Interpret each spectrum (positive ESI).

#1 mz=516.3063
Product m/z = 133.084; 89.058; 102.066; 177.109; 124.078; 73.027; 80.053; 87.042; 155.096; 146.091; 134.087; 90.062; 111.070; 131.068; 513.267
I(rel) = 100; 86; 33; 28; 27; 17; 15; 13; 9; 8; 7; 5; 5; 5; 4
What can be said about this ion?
Small ions: 89.058 C4H9O2+, 87.042 C4H7O2+, 73.027 C3H5O2+. No formula scored well. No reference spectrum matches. Elutes at 259 s.

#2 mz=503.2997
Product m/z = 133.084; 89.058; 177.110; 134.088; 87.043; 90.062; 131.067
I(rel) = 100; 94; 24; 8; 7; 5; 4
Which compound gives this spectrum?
Likely undecaethylene glycol, OCCOCCOCCOCCOCCOCCOCCOCCOCCOCCOCCO (C22H46O12, [M+H]+). Likely class: Organooxygen compounds. A better scan would help confirm this. Confidence 0.79. Elutes at 227 s.
Assigned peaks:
  87.043 C4H7O2+
  89.058 C4H9O2+
  133.084 C6H13O3+
  177.110 C8H17O4+
Ranked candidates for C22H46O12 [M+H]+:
  undecaethylene glycol, OCCOCCOCCOCCOCCOCCOCCOCCOCCOCCOCCO 0.79
  not listed 0.21

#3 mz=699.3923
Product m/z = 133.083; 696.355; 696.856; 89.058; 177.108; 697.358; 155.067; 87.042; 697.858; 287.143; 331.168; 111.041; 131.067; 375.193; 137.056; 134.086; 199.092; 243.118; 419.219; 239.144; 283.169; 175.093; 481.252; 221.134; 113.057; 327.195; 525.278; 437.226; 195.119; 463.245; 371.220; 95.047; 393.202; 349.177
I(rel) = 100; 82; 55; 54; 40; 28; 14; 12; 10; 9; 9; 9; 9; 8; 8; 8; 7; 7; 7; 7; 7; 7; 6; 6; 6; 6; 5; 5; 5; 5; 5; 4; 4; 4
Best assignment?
Small ions: 89.058 C4H9O2+, 87.042 C4H7O2+. No formula scored well. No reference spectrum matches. Elutes at 258 s.

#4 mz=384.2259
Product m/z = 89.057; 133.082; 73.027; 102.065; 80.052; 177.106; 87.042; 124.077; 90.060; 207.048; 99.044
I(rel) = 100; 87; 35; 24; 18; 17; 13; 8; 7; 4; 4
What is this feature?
Small ions: 89.057 C4H9O2+, 73.027 C3H5O2+. No formula scored well. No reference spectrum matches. Elutes at 249 s.

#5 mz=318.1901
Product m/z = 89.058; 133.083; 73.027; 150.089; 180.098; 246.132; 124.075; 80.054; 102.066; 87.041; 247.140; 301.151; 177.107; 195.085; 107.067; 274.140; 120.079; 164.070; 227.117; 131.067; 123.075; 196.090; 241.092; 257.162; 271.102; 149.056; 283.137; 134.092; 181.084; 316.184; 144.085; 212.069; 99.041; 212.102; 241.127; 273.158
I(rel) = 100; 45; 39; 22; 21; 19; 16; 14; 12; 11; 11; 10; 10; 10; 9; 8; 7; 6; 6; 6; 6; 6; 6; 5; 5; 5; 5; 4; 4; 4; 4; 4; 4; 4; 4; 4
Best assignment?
Small ions: 89.058 C4H9O2+, 73.027 C3H5O2+. No formula scored well. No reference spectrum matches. Elutes at 240 s.

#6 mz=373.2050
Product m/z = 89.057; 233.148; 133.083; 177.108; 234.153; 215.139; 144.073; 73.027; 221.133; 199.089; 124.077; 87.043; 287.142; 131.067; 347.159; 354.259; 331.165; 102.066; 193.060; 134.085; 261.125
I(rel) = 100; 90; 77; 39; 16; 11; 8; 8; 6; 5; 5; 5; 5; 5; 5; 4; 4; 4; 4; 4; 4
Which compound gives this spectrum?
Small ions: 124.077 C7H10NO+, 89.057 C4H9O2+, 87.043 C4H7O2+, 73.027 C3H5O2+. No formula scored well. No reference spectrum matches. Elutes at 244 s.

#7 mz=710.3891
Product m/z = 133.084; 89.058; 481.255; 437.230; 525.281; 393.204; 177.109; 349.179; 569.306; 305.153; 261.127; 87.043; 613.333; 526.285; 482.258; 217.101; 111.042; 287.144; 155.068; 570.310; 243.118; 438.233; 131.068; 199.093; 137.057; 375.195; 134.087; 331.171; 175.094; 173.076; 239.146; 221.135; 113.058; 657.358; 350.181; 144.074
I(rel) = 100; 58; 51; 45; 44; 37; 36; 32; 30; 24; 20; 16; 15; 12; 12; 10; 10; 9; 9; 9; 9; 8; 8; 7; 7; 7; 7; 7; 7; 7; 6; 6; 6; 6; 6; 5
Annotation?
Small ions: 144.074 C5H10N3O2+, 89.058 C4H9O2+, 87.043 C4H7O2+. No formula scored well. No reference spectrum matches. Elutes at 260 s.

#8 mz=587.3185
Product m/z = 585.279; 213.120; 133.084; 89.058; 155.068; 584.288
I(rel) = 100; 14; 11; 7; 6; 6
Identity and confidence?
Tentative composition C26H51O14+. A better scan would help confirm this. Some main peaks are unassigned, so the spectrum may be mixed. Elutes at 231 s.

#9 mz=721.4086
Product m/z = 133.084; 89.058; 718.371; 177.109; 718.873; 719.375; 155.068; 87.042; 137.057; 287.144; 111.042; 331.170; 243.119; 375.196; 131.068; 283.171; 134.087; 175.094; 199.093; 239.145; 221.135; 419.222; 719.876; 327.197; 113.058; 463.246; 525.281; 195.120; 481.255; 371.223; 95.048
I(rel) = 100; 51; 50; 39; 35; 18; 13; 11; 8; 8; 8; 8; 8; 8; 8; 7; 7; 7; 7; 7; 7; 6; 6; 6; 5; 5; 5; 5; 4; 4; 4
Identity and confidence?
Small ions: 89.058 C4H9O2+, 87.042 C4H7O2+. No formula scored well. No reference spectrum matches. Elutes at 259 s.

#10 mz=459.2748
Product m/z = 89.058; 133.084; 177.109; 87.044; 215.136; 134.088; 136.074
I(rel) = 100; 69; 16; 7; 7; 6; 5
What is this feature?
Likely decaethylene glycol, OCCOCCOCCOCCOCCOCCOCCOCCOCCOCCO (C20H42O11, [M+H]+). Likely class: Organooxygen compounds. Confidence 0.88. Elutes at 223 s.
Assigned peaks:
  87.044 C4H7O2+
  89.058 C4H9O2+
  133.084 C6H13O3+
Ranked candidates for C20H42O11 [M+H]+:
  decaethylene glycol, OCCOCCOCCOCCOCCOCCOCCOCCOCCOCCO 0.88
  not listed 0.12

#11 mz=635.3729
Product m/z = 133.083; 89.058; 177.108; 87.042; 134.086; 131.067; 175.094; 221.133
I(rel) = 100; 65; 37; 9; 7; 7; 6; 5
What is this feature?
Small ions: 89.058 C4H9O2+, 87.042 C4H7O2+. No formula scored well. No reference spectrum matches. Elutes at 239 s.

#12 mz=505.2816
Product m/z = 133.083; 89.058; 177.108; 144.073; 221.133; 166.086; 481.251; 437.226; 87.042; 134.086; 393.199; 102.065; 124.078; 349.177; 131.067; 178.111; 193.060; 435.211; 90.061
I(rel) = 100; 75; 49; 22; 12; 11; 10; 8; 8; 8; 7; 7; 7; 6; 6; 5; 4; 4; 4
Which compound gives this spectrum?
Composition C21H45O13+; not identified further. Some main peaks are unassigned, so the spectrum may be mixed. Elutes at 258 s.

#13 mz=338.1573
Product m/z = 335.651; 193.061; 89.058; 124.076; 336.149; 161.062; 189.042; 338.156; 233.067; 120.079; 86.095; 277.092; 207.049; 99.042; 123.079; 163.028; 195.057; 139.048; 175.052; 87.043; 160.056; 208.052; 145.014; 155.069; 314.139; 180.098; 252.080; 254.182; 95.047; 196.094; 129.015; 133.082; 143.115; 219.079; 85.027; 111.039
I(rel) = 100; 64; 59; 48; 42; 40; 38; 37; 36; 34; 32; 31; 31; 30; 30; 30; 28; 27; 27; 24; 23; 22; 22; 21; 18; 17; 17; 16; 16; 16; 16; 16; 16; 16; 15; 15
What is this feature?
Small ions: 89.058 C4H9O2+, 87.043 C4H7O2+, 86.095 C5H12N+. No formula scored well. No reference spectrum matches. Elutes at 234 s.

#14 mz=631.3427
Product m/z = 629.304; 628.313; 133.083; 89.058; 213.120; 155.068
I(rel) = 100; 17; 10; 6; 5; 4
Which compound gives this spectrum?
Tentative composition C28H55O15+. A better scan would help confirm this. Some main peaks are unassigned, so the spectrum may be mixed. Elutes at 235 s.

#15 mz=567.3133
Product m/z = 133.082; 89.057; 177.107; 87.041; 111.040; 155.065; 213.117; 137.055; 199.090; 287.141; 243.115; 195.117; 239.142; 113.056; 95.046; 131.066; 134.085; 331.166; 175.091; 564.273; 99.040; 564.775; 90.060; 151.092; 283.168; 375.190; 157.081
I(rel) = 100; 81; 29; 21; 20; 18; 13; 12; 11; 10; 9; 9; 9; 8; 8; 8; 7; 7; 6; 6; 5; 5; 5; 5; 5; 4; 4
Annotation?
Tentative composition C25H52NaO10S+. This spectrum alone may not be enough to confirm it. Elutes at 251 s.

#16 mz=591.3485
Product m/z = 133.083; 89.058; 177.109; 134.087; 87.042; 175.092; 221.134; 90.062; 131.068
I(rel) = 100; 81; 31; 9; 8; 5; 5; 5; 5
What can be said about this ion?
Composition C26H55O14+; not identified further. A better scan would help confirm this. Some main peaks are unassigned, so the spectrum may be mixed. Elutes at 237 s.

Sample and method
Organism or sample type: Homo sapiens
Mass spectrometer: maXis
Run details: extract: 90% ethanol, resuspended in 50% methanol; method: C18 RP-UHPLC, positive ESI, Bruker maXis Impact HD; material: feces (swab extract)
Title: feeding study
